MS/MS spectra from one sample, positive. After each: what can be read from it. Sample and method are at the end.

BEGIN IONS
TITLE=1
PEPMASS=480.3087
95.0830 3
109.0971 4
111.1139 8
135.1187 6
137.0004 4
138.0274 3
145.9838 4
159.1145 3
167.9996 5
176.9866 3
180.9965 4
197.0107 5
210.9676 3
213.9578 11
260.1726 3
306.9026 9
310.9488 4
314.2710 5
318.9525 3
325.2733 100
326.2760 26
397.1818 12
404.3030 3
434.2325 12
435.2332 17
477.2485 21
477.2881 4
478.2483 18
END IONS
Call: Tentative composition C23H47NO7P+. Eluted at 358 s.

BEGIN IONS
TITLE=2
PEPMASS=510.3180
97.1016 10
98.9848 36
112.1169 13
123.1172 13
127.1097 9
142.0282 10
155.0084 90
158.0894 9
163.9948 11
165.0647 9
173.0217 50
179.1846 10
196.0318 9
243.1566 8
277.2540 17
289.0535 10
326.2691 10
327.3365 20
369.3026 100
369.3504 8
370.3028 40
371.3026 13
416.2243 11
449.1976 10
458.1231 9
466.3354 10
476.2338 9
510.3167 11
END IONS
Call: Tentative composition C24H49NO8P+. Class: Glycerophospholipids. Eluted at 360 s.
Peak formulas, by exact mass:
  510.3167 = precursor
  369.3026 = C22H41O4+
  326.2691 = C19H36NO3+
  277.2540 = C19H33O+
  123.1172 = C9H15+
  98.9848 = H4O4P+
  97.1016 = C7H13+

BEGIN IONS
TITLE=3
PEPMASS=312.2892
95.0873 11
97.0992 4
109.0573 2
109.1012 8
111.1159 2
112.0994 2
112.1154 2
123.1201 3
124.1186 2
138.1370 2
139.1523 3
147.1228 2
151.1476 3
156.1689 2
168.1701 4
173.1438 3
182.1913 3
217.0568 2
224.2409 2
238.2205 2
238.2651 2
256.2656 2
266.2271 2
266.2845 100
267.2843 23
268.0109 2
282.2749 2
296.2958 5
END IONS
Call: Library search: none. Ranked ion formulas (unconfirmed): C19H38NO2+ (score 0.81, explains 43%). Top candidate: [M+H]+ of C19H37NO2. If C19H38NO2+: assigned ions: 266.2845 C18H36N+, 109.1012 C8H13+. Losses from the precursor: CH2O2 to 266.2845. Eluted at 361 s.

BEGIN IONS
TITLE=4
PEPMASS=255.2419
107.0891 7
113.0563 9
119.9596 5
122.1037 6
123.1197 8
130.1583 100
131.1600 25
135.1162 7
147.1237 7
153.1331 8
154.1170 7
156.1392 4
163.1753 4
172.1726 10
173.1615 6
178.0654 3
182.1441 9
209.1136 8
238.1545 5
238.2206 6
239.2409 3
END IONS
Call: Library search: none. No formula scored well. Small ions: 130.1583 C8H20N+. Eluted at 363 s.

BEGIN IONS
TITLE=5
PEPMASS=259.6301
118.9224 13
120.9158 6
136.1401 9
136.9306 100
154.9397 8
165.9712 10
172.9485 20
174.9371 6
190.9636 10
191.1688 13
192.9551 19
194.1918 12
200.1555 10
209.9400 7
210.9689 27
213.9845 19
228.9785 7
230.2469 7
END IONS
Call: Reads as inorganic or metal-containing ion. Eluted at 369 s.

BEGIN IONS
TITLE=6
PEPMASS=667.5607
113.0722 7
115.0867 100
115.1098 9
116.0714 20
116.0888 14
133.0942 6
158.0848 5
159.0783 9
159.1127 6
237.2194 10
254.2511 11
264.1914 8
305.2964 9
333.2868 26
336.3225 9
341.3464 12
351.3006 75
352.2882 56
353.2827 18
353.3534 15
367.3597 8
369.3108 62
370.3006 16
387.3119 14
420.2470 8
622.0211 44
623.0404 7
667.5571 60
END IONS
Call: Likely formula C39H74N2O6 ([M+H]+, ion C39H75N2O6+). Class: Carboxylic acids and derivatives. Eluted at 370 s.
Peak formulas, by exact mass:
  667.5571 = precursor
  387.3119 = C22H43O5+
  369.3108 = C21H41N2O3+
  367.3597 = C24H47O2+
  353.3534 = C22H45N2O+
  351.3006 = C21H39N2O2+
  305.2964 = C20H37N2+
  237.2194 = C16H29O+
  159.1127 = C7H15N2O2+
  116.0714 = C5H10NO2+
  115.0867 = C5H11N2O+
  113.0722 = C5H9N2O+

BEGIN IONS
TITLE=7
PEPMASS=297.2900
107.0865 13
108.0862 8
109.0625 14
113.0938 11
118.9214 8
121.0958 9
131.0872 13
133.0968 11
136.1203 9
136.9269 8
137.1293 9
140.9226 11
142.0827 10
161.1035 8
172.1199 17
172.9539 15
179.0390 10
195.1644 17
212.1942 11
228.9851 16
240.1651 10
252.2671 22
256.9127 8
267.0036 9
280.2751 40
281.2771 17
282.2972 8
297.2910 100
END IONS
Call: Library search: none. No formula scored well. Losses from the precursor: CH3NO to 252.2671. Eluted at 374 s.

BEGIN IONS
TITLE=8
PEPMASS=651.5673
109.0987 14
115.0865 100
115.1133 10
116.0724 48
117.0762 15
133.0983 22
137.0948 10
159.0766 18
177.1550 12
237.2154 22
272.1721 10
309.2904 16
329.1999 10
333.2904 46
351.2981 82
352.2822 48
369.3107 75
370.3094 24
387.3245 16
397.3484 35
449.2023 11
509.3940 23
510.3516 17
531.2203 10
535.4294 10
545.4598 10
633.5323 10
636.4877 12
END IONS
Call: Tentative composition C39H75N2O5+. Eluted at 382 s.
Chance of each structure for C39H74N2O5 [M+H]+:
  CCCCCCCCC=CCCCCCCCC(=O)OC(CCCCCCCC)CCCCCCC(=O)NC(CCCN)C(=O)O, p=18%
  CCCCCCC=CCCCCCCCC(=O)OC(CCCCCCCCC)CCCCCCCC(=O)NC(CCCN)C(=O)O, p=5%
  other, p=77%
Peak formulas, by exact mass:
  509.3940 = C29H53N2O5+
  387.3245 = C21H43N2O4+
  369.3107 = C21H41N2O3+
  352.2822 = C21H38NO3+
  351.2981 = C21H39N2O2+
  333.2904 = C21H37N2O+
  309.2904 = C19H37N2O+
  159.0766 = C6H11N2O3+
  137.0948 = C9H13O+
  133.0983 = C5H13N2O2+
  115.0865 = C5H11N2O+

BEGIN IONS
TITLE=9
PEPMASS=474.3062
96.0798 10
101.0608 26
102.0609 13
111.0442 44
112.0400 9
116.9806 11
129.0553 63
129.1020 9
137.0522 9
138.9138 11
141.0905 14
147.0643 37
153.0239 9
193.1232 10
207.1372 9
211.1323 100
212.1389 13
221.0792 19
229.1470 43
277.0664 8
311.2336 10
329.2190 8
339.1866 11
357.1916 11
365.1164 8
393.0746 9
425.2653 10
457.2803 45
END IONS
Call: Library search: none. Ranked ion formulas (unconfirmed): C24H44NO8+ (score 0.66, explains 82%). If C24H44NO8+: fragment formulas: 457.2803 C24H41O8+, 357.1916 C18H29O7+, 221.0792 C12H13O4+, 211.1323 C12H19O3+, 207.1372 C13H19O2+, 193.1232 C12H17O2+, 147.0643 C6H11O4+, 141.0905 C8H13O2+, 129.0553 C6H9O3+, 116.9806 C3HO5+, 111.0442 C6H7O2+, 101.0608 C5H9O2+. Losses from the precursor: NH3 to 457.2803. Eluted at 382 s.

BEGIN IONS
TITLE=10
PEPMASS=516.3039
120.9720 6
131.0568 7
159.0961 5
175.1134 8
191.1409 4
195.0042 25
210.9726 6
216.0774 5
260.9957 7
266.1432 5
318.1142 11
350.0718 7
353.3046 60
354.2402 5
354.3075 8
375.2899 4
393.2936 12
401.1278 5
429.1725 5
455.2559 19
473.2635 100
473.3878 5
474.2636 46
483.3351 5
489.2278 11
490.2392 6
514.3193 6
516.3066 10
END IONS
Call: Probably LPE 19:1, C24H48NO7P, as [M+Na]+. Eluted at 387 s.
Peak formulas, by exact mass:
  516.3066 = precursor
  473.2635 = C22H43NaO7P+ (loss of C2H5N)
  455.2559 = C22H41NaO6P+ (loss of C2H7NO)
  191.1409 = C11H20NaO+

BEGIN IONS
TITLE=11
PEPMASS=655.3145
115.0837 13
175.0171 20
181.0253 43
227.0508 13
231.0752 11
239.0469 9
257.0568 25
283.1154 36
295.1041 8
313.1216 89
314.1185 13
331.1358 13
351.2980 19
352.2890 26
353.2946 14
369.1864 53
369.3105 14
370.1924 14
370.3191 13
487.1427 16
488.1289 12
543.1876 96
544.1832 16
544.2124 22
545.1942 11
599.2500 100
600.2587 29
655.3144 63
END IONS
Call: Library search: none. Ranked ion formulas (unconfirmed): C40H44N2NaO5+ (score 0.31, explains 93%). Losses from the precursor: C4H8 to 599.2500. Eluted at 390 s.

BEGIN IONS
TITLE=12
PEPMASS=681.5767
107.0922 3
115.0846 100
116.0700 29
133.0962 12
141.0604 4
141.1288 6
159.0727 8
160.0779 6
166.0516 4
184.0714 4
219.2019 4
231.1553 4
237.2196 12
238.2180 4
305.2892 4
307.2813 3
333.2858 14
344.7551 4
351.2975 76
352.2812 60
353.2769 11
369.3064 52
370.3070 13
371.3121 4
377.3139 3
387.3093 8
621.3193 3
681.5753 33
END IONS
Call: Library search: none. No formula scored well. Small ions: 133.0962 C5H13N2O2+, 116.0700 C5H10NO2+. Eluted at 396 s.

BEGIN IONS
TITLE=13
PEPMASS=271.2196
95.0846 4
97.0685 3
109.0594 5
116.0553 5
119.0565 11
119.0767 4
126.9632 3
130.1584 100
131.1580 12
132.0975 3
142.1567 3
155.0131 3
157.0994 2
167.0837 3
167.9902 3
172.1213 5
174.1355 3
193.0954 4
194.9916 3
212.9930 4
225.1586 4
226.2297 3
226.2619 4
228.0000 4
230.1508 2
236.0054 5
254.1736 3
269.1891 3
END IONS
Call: Tentative composition C15H31N2S+. Eluted at 396 s.
Chance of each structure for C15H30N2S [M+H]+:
  3-cyclohexyl-1,1-bis(2-methylpropyl)thiourea, CC(C)CN(CC(C)C)C(=S)NC1CCCCC1, p=44%
  1,1-dibutyl-3-cyclohexylthiourea, CCCCN(CCCC)C(=S)NC1CCCCC1, p=4%
  other, p=52%
Peak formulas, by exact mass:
  130.1584 = C8H20N+
  95.0846 = C7H11+

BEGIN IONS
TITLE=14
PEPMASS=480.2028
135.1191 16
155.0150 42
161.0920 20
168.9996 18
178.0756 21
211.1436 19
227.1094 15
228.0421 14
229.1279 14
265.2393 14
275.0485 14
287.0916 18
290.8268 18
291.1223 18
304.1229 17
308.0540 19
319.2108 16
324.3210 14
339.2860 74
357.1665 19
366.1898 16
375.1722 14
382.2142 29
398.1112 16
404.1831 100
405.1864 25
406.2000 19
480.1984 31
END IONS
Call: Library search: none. No formula scored well. Losses from the precursor: C2H2O3 to 406.2000. Eluted at 401 s.

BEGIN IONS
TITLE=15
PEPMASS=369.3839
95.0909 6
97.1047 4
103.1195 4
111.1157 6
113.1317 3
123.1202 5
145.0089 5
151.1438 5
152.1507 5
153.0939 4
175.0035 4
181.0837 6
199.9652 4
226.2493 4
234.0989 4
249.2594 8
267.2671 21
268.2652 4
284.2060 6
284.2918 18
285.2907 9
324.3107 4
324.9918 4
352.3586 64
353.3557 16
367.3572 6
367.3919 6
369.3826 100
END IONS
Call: Likely formula C23H48N2O ([M+H]+, ion C23H49N2O+). Eluted at 402 s.
Peak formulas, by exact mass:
  369.3826 = precursor
  352.3586 = C23H46NO+ (loss of NH3)
  285.2907 = C17H37N2O+ (loss of C6H12)
  268.2652 = C17H34NO+
  267.2671 = C18H35O+
  113.1317 = C8H17+
  111.1157 = C8H15+

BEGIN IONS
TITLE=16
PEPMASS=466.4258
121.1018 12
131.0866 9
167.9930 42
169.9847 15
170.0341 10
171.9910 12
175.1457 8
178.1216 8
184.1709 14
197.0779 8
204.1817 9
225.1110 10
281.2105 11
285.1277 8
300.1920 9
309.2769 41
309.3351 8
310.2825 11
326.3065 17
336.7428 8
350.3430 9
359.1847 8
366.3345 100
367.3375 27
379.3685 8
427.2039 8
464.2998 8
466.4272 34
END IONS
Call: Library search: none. No formula scored well. Small ions: 131.0866 C10H11+, 121.1018 C9H13+. Eluted at 416 s.

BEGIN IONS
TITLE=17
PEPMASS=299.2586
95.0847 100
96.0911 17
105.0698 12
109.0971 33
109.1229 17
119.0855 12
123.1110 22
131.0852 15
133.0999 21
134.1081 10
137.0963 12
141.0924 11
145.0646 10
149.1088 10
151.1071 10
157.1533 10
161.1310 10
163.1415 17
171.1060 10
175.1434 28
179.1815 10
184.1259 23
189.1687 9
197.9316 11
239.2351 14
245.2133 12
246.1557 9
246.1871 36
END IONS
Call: Tentative composition C18H35O3+. Much of the strong signal is not assigned to this ion. Eluted at 417 s.

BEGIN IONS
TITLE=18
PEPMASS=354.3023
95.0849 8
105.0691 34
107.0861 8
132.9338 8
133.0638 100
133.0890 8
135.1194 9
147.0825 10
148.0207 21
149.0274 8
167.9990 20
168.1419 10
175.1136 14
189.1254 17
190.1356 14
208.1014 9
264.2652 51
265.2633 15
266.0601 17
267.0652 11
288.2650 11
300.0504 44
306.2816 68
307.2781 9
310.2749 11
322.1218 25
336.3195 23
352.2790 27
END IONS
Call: Tentative composition C21H40NO3+. This scan alone may not settle the call. Eluted at 424 s.

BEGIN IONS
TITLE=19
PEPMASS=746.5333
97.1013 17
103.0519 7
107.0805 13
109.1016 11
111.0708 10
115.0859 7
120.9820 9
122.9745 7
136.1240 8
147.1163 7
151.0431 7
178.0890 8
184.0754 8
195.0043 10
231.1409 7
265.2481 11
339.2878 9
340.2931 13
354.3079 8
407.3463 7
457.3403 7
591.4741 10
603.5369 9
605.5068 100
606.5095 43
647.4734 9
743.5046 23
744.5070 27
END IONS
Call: Tentative composition C40H77NO9P+. Eluted at 443 s.
Peak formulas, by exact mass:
  605.5068 = C38H70O3P+
  603.5369 = C39H71O4+
  591.4741 = C33H68O6P+
  339.2878 = C21H39O3+
  195.0043 = C5H8O6P+
  184.0754 = C12H10NO+
  147.1163 = C11H15+
  109.1016 = C8H13+
  97.1013 = C7H13+

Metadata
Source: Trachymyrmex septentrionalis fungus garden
MS platform: maXis
Study design: Fungus garden extracts from Trachymyrmex septentrionalis ant colonies were profiled by LC-MS/MS to test an ion identity networking workflow. The design is observational across colonies, with methanol blanks and a standard mix.
Material: fungus garden
Latitude and longitude as deposited: 34.92 N, 79.35 W
Extract: dichloromethane-methanol 2:1
Method: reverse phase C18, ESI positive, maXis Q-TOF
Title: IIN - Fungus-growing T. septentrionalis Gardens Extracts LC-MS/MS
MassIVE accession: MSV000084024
